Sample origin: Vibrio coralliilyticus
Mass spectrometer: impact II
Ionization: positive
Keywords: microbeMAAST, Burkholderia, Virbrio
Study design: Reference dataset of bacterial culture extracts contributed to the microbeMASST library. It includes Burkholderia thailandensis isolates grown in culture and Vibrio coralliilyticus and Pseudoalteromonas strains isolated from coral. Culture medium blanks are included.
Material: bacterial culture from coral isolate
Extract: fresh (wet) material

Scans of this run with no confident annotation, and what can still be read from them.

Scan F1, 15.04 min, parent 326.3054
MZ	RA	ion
67.0539	165	C5H7+
69.0696	527	C5H9+
79.0536	302	C6H7+
81.0695	749	C6H9+
83.0856	1129	C6H11+
93.0698	345	C7H9+
95.0854	886	C7H11+
97.0639	90	C6H9O+
97.1013	616	C7H13+
98.0594	79	C5H8NO+
107.0850	209	C8H11+
109.1014	389	C8H13+
111.1174	139	C8H15+
121.1012	322	C9H13+
123.1166	82	C9H15+
135.1169	227	C10H15+
149.1333	96	C11H17+
247.2424	95	C18H31+
265.2538	275	C18H33O+
308.2950	693	C20H38NO+
309.2798	877	C20H37O2+
310.2827	234
326.3053	10000	C20H40NO2+ (precursor)
ID: Tentatively the lipid NAE 18:1 (C20H39NO2, [M+H]+). Confidence 0.52.

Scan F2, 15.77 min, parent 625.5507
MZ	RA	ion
70.0651	2695	C4H8N+
115.0867	10000	C5H11N2O+
116.0708	2244	C5H10NO2+
116.0895	798
133.0975	936	C5H13N2O2+
159.0763	373
237.2224	378
351.2999	410	C21H39N2O2+
352.2862	501	C21H38NO3+
623.0319	2444
623.4807	881
624.0345	414
625.5514	8271	C37H73N2O5+ (precursor)
ID: C37H73N2O5+; most likely C37H72N2O5 as [M+H]+. No structure assigned. Likely class: Carboxylic acids and derivatives. Confidence 1.00.
Candidates for C37H72N2O5 [M+H]+, with the chance of each: CCCCCCCCCCCCCCCC(=O)OC(CCCCCCCCCCCCC)CC(=O)NC(CCCN)C(=O)O: 20%; CCCCCCCCCCCCCCCC(=O)OC(CCCCCCCC)CCCCCCC(=O)NC(CCCN)C(=O)O: 5%; something else: 75%

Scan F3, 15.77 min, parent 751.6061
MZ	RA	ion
115.0869	1322	C5H11N2O+
387.2988	10000
388.3017	2490
ID: C44H80N4NaO4+; most likely C22H40N2O2 as [2M+Na]+. No structure assigned. Likely class: Carboxylic acids and derivatives. Another ion of the same compound would help confirm this. Confidence 0.84.

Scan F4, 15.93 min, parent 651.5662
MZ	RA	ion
70.0647	2156	C4H8N+
83.0856	174
95.0848	393
97.0773	213
97.1016	244
109.1011	230
115.0864	10000	C5H11N2O+
116.0709	2178	C5H10NO2+
133.0965	662	C5H13N2O2+
141.0660	318
159.0761	375
237.2210	223
351.3000	314
352.2846	573	C21H38NO3+
377.3182	283
378.3034	416
651.5640	7822	C39H75N2O5+ (precursor)
ID: Tentatively CCCCCCCCC=CCCCCCCCCCCCC(=O)OC(CCCCC)CCCCCC(=O)NC(CCCN)C(=O)O or a related isomer (C39H74N2O5, [M+H]+). Likely class: Carboxylic acids and derivatives. Confidence 0.52.

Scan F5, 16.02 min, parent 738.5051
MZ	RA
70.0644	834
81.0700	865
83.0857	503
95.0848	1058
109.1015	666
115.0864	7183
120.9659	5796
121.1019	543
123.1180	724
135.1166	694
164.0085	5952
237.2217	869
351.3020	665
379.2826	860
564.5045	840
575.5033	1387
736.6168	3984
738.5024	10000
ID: Composition C39H74NNaO8P+; not identified further.

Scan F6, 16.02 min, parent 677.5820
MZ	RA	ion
70.0650	2394	C4H8N+
81.0700	378
83.0859	495	C6H11+
95.0857	793	C7H11+
97.1012	379
109.1011	564	C8H13+
115.0865	10000	C5H11N2O+
116.0710	1815	C5H10NO2+
116.0895	786
133.0989	688
159.0761	352
377.3151	690	C23H41N2O2+
378.3015	1058	C23H40NO3+
395.3265	410	C23H43N2O3+
535.4718	1724	C34H63O4+
536.4783	743
677.5809	6924	C41H77N2O5+ (precursor)
ID: Tentatively CCCCCC=CCC=CCCCCCCCCCC(=O)OC(CCCCCCCC)CCCCCCC(=O)NC(CCCN)C(=O)O or a related isomer (C41H76N2O5, [M+H]+). Confidence 0.52.
Candidates for C41H76N2O5 [M+H]+, with the chance of each: CCCCCCCCC=CCCCCCCCC(=O)OC(C=CCCCCCCCC)CCCCCCC(=O)NC(CCCN)C(=O)O: 18%; CCCCCC=CCC=CCCCCCCCC(=O)OC(CCCCCCCCC)CCCCCCCC(=O)NC(CCCN)C(=O)O: 6%; CCCCCC=CCC=CCCCCCCCCCC(=O)OC(CCCCCCCC)CCCCCCC(=O)NC(CCCN)C(=O)O: 4%; CCCCCCC=CCC=CCCCCCCCC(=O)OC(CCCCCCCC)CCCCCCCC(=O)NC(CCCN)C(=O)O: 4%; CCCCCCC=CCC=CCCCCCCCCCC(=O)OC(CCCCCCC)CCCCCCC(=O)NC(CCCN)C(=O)O: 4%; something else: 64%

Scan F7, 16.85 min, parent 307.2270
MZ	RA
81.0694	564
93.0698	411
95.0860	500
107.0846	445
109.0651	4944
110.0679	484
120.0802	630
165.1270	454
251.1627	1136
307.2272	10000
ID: Ranked ion formulas (unconfirmed): C19H31O3+ 0.83. Assuming C19H31O3+: peaks explained: 251.1627 C15H23O3+, 165.1270 C11H17O+, 109.0651 C7H9O+, 107.0846 C8H11+, 95.0860 C7H11+, 93.0698 C7H9+, 81.0694 C6H9+.

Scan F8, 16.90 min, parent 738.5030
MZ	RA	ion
70.0646	617	C4H8N+
81.0695	707	C6H9+
83.0854	787	C6H11+
93.0701	348	C7H9+
95.0852	1223	C7H11+
97.1011	860	C7H13+
109.1017	629	C8H13+
111.1159	329	C8H15+
115.0866	4885
120.9659	6035
121.1006	854	C9H13+
123.1160	532	C9H15+
135.1165	1014	C10H15+
145.9984	378	C2H6NNaO3P+
149.1326	307	C11H17+
164.0083	5581	C2H8NNaO4P+
191.1434	342	C13H19O+
219.2104	422	C16H27+
237.2215	751	C16H29O+
265.2530	448	C18H33O+
280.2629	351
289.2162	2378	C19H29O2+
311.2589	467	C19H35O3+
345.2415	999
377.3177	442
563.5031	640
564.5065	905
575.5019	1581
576.5093	558
597.4872	883
598.4894	310
599.4650	1307
736.6158	2554
738.5029	10000	C39H74NNaO8P+ (precursor)
ID: Composition C39H74NNaO8P+; not identified further. Likely class: Glycerophospholipids. Confidence 0.98.
